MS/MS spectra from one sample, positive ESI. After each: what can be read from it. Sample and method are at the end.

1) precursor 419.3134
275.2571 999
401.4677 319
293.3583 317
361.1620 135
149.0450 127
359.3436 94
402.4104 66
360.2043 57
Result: Tentative composition C26H43O4+. Confidence 0.68. It comes off at 83.3 min.
Fragment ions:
- m/z 275.2571 C16H35O3+
Chance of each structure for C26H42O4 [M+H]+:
- Maxacalcitol, C=C1C(=CC=C2CCCC3(C)C2CCC3C(C)OCCC(C)(C)O)CC(O)CC1O 26%
- other 74%

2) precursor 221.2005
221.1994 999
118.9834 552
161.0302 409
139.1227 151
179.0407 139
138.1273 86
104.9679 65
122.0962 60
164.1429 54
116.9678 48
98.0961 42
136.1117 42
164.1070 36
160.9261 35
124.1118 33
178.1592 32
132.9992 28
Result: Tentative composition C14H25N2+. Another ion of the same compound would help confirm this. It comes off at 83.3 min.

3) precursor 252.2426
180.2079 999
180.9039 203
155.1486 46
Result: Ion formula C15H30N3+; adduct and structure open. This scan alone may not settle the call. Much of the strong signal is not assigned to this ion. It comes off at 83.4 min.

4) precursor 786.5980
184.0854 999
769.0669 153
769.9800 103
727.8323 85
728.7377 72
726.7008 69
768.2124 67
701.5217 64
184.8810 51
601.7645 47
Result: Tentative composition C44H85NO8P+. Confidence 0.58. It comes off at 83.5 min.
Fragment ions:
- m/z 701.5217 C43H74O5P+

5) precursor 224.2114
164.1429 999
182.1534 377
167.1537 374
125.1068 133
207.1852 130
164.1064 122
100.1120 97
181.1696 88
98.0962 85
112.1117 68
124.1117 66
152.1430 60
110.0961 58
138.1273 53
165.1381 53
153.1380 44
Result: C13H26N3+; most likely C13H25N3 as [M+H]+. No structure assigned. Confidence 0.87. It comes off at 83.6 min.
Fragment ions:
- m/z 98.0962 C6H12N+
- m/z 100.1120 C6H14N+
- m/z 110.0961 C7H12N+
- m/z 112.1117 C7H14N+
- m/z 124.1117 C8H14N+
- m/z 125.1068 C7H13N2+
- m/z 138.1273 C9H16N+
- m/z 152.1430 C10H18N+
- m/z 153.1380 C9H17N2+
- m/z 164.1429 C11H18N+
- m/z 165.1381 C10H17N2+
- m/z 167.1537 C10H19N2+
- m/z 181.1696 C11H21N2+
- m/z 207.1852 C13H23N2+
Chance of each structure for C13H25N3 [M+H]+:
- CC(C)C1N2CC3(C)CN1CC(C)(C2)C3N 11%
- other 89%

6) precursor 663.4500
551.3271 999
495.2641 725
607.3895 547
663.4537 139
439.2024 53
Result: Likely Tris(2,4-di-tert-butylphenyl)phosphate, CC(C)(C)c1ccc(OP(=O)(Oc2ccc(C(C)(C)C)cc2C(C)(C)C)Oc2ccc(C(C)(C)C)cc2C(C)(C)C)c(C(C)(C)C)c1 (C42H63O4P, [M+H]+). Likely class: Organic phosphoric acids and derivatives. Confidence 0.80. It comes off at 83.7 min.
Fragment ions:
- m/z 439.2024 C26H32O4P+
- m/z 495.2641 C30H40O4P+
- m/z 551.3271 C34H48O4P+
- m/z 607.3895 C38H56O4P+
- m/z 663.4537 precursor
Chance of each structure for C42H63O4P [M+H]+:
- Tris(2,4-di-tert-butylphenyl)phosphate, CC(C)(C)c1ccc(OP(=O)(Oc2ccc(C(C)(C)C)cc2C(C)(C)C)Oc2ccc(C(C)(C)C)cc2C(C)(C)C)c(C(C)(C)C)c1 80%
- tris(3,5-ditert-butylphenyl) phosphate, CC(C)(C)c1cc(OP(=O)(Oc2cc(C(C)(C)C)cc(C(C)(C)C)c2)Oc2cc(C(C)(C)C)cc(C(C)(C)C)c2)cc(C(C)(C)C)c1 4%
- other 16%

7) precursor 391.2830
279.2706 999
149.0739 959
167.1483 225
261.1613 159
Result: Tentative composition C24H39O4+. This scan alone may not settle the call. Much of the strong signal is not assigned to this ion. It comes off at 83.8 min.

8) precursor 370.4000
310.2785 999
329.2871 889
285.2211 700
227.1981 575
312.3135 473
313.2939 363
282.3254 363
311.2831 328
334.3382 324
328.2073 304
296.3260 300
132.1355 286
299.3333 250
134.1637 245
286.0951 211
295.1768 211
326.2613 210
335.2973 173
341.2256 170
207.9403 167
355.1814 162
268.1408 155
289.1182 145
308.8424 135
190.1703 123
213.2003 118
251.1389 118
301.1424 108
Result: Tentative composition C24H52NO+. This scan alone may not settle the call. Much of the strong signal is not assigned to this ion. It comes off at 84.0 min.

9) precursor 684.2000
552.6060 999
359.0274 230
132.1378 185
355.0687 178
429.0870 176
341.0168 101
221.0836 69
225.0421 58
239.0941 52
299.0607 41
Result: Reads as siloxane background ion. Confidence 0.95. It comes off at 84.1 min.

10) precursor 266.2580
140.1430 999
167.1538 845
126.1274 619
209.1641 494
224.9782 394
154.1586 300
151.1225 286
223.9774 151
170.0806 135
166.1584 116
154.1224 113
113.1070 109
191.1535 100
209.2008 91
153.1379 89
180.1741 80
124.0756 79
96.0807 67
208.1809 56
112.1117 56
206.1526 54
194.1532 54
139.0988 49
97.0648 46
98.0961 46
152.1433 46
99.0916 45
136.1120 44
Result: Low-mass fragments fit 167.1538 C10H19N2+, 166.1584 C11H20N+, 154.1586 C10H20N+, 153.1379 C9H17N2+, 151.1225 C9H15N2+, 140.1430 C9H18N+, 126.1274 C8H16N+, 113.1070 C6H13N2+, 112.1117 C7H14N+, 96.0807 C6H10N+. Formula candidates: C16H32N3+, score 0.12. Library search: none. It comes off at 84.2 min.

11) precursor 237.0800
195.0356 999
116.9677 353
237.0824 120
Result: Likely calcium adduct ion: CaC8H21O3S+. Confidence 0.93. It comes off at 84.3 min.

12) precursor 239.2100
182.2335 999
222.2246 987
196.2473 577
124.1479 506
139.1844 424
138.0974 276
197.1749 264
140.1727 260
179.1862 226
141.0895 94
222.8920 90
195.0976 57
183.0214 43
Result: Ion formula C14H27N2O+; adduct and structure open. This scan alone may not settle the call. Much of the strong signal is not assigned to this ion. It comes off at 84.3 min.

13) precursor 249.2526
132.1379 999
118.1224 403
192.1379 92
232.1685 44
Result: Low-mass fragments fit 132.1379 C7H18NO+, 118.1224 C6H16NO+. No confident formula. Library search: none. It comes off at 84.3 min.

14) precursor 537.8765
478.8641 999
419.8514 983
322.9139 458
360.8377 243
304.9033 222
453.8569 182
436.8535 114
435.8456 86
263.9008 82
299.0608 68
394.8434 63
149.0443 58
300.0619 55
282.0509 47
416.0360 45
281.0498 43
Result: Reads as inorganic or metal-containing ion. Confidence 0.80. It comes off at 84.3 min.

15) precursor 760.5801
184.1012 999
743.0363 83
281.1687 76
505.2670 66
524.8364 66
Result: Tentative composition C42H83NO8P+. Likely class: Glycerophospholipids. Confidence 0.59. It comes off at 84.4 min.

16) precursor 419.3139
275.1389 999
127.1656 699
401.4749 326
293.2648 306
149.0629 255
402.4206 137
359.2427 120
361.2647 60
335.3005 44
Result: Tentative composition C26H43O4+. This scan alone may not settle the call. Much of the strong signal is not assigned to this ion. It comes off at 84.4 min.

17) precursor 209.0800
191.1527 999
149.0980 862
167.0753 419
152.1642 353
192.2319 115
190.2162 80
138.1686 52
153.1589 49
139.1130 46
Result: Tentative composition C11H13O4+. This scan alone may not settle the call. Much of the strong signal is not assigned to this ion. It comes off at 84.5 min.

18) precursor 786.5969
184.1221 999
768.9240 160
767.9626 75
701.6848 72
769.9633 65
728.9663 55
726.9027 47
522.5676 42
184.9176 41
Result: Tentative composition C44H85NO8P+. This scan alone may not settle the call. Much of the strong signal is not assigned to this ion. It comes off at 84.5 min.

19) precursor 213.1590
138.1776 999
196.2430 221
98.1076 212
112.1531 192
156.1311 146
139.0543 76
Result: Ion formula C11H21N2O2+; adduct and structure open. This scan alone may not settle the call. Much of the strong signal is not assigned to this ion. It comes off at 84.7 min.

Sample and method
Organism or sample type: Homo sapiens
Instrument: LTQ Orbitrap Velos
Material: primary human airway epithelial cells
Treatment: icMERS-CoV infection
Method: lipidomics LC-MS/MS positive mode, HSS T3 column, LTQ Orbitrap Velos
Time: 24 h
Data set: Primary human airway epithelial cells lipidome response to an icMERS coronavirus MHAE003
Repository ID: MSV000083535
